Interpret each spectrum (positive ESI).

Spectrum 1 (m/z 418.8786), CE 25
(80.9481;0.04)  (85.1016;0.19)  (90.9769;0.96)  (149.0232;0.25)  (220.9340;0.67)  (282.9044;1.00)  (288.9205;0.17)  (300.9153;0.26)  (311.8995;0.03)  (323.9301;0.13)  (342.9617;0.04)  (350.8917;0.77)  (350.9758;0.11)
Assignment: Likely inorganic or metal-containing ion. Estimated probability 0.80. tR 4.8 min.

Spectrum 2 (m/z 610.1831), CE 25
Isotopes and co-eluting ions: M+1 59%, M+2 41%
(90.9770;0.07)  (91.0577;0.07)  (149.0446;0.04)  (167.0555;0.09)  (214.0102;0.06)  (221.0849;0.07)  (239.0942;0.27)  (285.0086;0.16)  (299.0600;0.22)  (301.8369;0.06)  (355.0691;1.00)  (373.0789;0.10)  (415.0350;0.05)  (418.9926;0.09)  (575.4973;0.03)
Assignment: Likely siloxane background ion. Estimated probability 0.95. tR 4.8 min.

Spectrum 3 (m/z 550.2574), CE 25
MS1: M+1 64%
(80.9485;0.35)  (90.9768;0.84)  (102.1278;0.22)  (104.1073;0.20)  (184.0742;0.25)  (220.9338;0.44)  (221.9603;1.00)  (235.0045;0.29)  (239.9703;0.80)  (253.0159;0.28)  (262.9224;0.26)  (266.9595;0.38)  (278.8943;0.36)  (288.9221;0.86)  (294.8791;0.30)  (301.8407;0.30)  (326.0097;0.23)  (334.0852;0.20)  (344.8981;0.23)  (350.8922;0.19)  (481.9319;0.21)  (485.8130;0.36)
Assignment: Small ions: 104.1073 C5H14NO+, 102.1278 C6H16N+. tR 4.8 min.

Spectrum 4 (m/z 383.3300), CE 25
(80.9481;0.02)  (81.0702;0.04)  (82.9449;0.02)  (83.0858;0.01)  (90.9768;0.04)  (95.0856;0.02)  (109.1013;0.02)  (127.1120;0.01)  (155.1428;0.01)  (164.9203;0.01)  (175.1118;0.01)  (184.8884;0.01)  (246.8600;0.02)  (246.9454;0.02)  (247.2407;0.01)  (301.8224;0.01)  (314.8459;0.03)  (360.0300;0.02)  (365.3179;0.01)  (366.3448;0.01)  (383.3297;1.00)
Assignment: Ion formula probably C27H43O+. The call may need more than this one scan. tR 4.8 min.

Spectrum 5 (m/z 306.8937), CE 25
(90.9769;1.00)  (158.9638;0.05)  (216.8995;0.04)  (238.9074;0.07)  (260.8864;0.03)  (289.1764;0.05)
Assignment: Likely inorganic or metal-containing ion. Estimated probability 0.80. tR 4.8 min.

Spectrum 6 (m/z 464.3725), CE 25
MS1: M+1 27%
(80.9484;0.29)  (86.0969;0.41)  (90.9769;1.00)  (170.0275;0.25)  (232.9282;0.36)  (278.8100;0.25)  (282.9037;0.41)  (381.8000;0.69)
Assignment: Ion formula probably C28H50NO4+. Much of the strong signal is not assigned to this ion. tR 4.8 min.

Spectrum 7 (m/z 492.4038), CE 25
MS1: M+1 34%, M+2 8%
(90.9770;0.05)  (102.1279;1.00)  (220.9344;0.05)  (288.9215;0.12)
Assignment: Ion formula probably C30H54NO4+. Estimated probability 0.82. tR 4.8 min.
Fragment ions: 102.1279 C6H16N+

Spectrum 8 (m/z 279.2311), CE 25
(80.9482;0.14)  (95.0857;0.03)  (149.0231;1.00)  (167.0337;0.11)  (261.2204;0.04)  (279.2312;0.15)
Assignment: Ion formula C18H31O2+; adduct and structure open. Much of the strong signal is not assigned to this ion. The spectrum may be mixed. tR 4.8 min.

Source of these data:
Sample origin: Homo sapiens
Instrument: ABI Sciex 6600 TripleTOF
Study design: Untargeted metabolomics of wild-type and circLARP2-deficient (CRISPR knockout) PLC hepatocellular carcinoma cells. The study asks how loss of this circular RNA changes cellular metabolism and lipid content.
Genotype: circLARP2 knockout
Strain: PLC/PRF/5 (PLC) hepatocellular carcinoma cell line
Material: Cultured cells
Run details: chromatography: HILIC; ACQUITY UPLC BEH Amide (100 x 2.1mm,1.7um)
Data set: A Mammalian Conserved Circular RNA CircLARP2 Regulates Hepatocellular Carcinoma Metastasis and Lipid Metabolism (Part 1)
